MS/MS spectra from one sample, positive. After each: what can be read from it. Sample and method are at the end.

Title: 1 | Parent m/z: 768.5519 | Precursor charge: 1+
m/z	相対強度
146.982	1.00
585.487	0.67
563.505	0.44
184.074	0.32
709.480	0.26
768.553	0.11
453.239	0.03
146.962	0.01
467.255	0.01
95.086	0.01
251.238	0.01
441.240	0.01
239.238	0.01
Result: Neutral losses: C3H9N to 709.480. Likely formula C41H80NO8P ([M+Na]+, ion C41H80NNaO8P+). Confidence 0.74. Retention time: 19.7 min.

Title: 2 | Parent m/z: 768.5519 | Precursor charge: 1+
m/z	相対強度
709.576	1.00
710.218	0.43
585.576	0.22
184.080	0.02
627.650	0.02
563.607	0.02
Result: Tentative composition C41H80NNaO8P+. This scan alone may not settle the call. Much of the strong signal is not assigned to this ion. Retention time: 19.7 min.

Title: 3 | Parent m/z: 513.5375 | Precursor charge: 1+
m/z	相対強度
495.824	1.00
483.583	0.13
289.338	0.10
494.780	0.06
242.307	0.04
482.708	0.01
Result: Likely inorganic or metal-containing ion. This scan alone may not settle the call. Confidence 0.78. Retention time: 19.8 min.

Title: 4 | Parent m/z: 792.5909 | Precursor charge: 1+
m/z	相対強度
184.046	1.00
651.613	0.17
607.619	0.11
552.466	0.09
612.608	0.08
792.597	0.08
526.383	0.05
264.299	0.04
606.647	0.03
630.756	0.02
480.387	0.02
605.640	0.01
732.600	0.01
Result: Tentative composition C46H83NO7P+. This scan alone may not settle the call. Retention time: 19.9 min.

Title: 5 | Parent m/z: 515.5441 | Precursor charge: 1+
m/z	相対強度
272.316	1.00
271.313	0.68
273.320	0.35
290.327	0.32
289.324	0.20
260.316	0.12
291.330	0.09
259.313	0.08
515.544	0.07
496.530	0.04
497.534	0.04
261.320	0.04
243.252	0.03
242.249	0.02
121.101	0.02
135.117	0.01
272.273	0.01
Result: Likely inorganic or metal-containing ion. This scan alone may not settle the call. Confidence 0.78. Retention time: 19.9 min.

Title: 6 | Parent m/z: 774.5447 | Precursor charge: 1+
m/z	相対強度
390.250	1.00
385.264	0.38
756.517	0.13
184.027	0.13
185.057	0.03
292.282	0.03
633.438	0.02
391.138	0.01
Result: Tentative composition C45H77NO7P+. This scan alone may not settle the call. Retention time: 19.9 min.

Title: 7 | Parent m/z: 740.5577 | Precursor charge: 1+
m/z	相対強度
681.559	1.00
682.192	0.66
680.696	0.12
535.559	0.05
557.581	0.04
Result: Tentatively the lipid PC O-32:1 (C40H80NO7P, [M+Na]+). This scan alone may not settle the call. Confidence 0.51. Retention time: 20.0 min.

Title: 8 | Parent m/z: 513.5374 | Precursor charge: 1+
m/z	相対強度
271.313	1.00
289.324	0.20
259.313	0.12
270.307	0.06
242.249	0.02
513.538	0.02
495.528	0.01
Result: Likely inorganic or metal-containing ion. This scan alone may not settle the call. Confidence 0.78. Retention time: 20.0 min.

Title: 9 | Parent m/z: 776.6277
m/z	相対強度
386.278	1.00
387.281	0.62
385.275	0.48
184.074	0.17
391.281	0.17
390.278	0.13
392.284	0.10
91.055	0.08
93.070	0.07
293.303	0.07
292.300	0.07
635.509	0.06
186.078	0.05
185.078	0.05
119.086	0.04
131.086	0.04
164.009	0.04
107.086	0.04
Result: Fragments with one fitting formula: 93.070 C7H9+, 91.055 C7H7+. Formula: undetermined. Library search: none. Retention time: 20.0 min.

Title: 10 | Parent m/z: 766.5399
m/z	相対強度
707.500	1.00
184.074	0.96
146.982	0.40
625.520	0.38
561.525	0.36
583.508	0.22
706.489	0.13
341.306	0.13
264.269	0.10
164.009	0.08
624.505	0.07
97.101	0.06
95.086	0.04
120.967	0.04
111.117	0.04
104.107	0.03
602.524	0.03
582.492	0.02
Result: Neutral losses: C2H8NO4P to 625.520. Assigned ions: 561.525 C37H69O3+, 341.306 C21H41O3+, 184.074 C5H15NO4P+. Ion formula C43H77NO8P+; adduct and structure open. Confidence 0.98. Retention time: 20.1 min.

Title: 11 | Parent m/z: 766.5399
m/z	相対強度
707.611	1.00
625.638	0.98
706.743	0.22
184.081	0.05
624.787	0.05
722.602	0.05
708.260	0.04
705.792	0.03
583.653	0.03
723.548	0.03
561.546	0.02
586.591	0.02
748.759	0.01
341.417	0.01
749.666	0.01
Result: Tentative composition C43H77NO8P+. This scan alone may not settle the call. Much of the strong signal is not assigned to this ion. Retention time: 20.1 min.

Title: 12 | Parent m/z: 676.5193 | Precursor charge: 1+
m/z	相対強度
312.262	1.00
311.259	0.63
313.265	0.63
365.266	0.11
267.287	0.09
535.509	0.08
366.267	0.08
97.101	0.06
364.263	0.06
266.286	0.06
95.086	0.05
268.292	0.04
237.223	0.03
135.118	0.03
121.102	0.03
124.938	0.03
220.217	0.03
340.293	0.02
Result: Fragments with one fitting formula: 97.101 C7H13+, 95.086 C7H11+. Formula: undetermined. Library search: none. Retention time: 20.2 min.

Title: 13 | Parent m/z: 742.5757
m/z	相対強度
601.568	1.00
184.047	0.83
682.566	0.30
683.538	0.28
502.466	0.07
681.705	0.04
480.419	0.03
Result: Tentative composition C42H81NO7P+. Confidence 0.54. Retention time: 20.2 min.

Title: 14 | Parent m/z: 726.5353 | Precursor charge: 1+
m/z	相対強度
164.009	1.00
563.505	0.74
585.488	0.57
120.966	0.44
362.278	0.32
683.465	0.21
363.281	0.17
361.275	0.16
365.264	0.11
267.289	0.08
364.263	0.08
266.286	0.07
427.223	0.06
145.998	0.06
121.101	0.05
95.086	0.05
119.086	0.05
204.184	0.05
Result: Ion formula C41H75NO7P+; adduct and structure open. What was isolated is the M+2 isotope of that ion. Retention time: 20.3 min.

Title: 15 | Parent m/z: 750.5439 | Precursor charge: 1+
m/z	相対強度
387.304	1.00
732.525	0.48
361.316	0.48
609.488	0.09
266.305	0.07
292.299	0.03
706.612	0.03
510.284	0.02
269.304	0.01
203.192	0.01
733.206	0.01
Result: Tentative composition C43H77NO7P+. This scan alone may not settle the call. Confidence 0.84. Retention time: 20.4 min.

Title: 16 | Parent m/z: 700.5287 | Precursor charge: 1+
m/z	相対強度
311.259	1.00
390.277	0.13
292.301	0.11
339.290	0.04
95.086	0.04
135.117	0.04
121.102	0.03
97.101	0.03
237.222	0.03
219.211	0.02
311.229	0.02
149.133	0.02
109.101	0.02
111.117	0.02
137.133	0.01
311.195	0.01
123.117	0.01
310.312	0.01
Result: Main product ions: 390.277 C20H41NO4P+, 311.259 C19H35O3+, 292.301 C20H38N+. Probably PE O-34:3, C39H74NO7P, as [M+H]+. Confidence 0.88. Retention time: 20.4 min.

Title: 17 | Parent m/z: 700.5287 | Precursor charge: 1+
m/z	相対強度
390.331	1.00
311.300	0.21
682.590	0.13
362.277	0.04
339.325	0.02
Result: Ion formula C39H75NO7P+; adduct and structure open. This scan alone may not settle the call. Retention time: 20.4 min.

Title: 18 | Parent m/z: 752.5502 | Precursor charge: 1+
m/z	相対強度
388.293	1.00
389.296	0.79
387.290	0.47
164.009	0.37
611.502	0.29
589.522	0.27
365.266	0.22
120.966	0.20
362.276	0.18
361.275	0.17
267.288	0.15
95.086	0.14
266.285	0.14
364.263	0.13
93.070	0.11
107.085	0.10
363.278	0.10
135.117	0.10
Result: Fragments with one fitting formula: 135.117 C10H15+, 107.085 C8H11+, 95.086 C7H11+, 93.070 C7H9+. Formula: undetermined. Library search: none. Retention time: 20.4 min.

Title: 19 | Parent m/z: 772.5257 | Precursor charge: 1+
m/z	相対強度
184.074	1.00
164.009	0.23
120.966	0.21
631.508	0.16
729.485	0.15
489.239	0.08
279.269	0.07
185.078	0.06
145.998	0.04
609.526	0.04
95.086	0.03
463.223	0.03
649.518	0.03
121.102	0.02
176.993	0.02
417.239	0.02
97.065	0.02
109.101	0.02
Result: Neutral losses: C2H8NO4P to 631.508. Tentative composition C43H76NNaO7P+. Confidence 0.76. Retention time: 20.5 min.

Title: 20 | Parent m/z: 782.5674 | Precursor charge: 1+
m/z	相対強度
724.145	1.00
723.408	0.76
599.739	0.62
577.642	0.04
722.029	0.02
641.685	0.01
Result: Ion formula C42H82NNaO8P+; adduct and structure open. This scan alone may not settle the call. Much of the strong signal is not assigned to this ion. Retention time: 20.5 min.

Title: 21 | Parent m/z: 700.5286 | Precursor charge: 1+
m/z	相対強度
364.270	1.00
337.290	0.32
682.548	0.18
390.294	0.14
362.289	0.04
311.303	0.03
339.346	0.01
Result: Ion formula C39H75NO7P+; adduct and structure open. This scan alone may not settle the call. Retention time: 20.6 min.

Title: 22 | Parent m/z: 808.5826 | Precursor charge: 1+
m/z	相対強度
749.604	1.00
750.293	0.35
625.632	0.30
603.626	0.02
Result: Tentative composition C44H84NNaO8P+. This scan alone may not settle the call. Much of the strong signal is not assigned to this ion. Retention time: 20.7 min.

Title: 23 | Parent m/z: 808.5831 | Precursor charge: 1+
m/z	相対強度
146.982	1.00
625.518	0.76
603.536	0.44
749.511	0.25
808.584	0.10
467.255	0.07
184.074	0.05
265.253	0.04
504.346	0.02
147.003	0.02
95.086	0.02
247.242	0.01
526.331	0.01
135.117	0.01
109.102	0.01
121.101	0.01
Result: Neutral losses: C3H9N to 749.511. Likely formula C44H84NO8P ([M+Na]+, ion C44H84NNaO8P+). Class: Glycerophospholipids. Confidence 0.70. Retention time: 20.9 min.

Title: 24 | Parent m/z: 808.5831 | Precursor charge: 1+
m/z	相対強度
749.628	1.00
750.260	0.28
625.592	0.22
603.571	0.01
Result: Tentative composition C44H84NNaO8P+. This scan alone may not settle the call. Much of the strong signal is not assigned to this ion. Retention time: 20.9 min.

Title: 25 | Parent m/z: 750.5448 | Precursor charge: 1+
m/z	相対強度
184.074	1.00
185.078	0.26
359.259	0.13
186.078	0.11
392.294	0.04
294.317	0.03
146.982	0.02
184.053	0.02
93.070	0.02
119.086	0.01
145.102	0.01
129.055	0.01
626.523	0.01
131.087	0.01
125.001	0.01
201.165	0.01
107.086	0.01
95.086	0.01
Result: Tentative composition C43H77NO7P+. Confidence 0.82. Retention time: 21.0 min.

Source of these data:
Sample origin: Homo sapiens
Mass spectrometer: LTQ Orbitrap Velos
Run details: strain: HEK293T; material: cells; time: 48 h; treatment: viral protein NSP4 plasmid
Dataset: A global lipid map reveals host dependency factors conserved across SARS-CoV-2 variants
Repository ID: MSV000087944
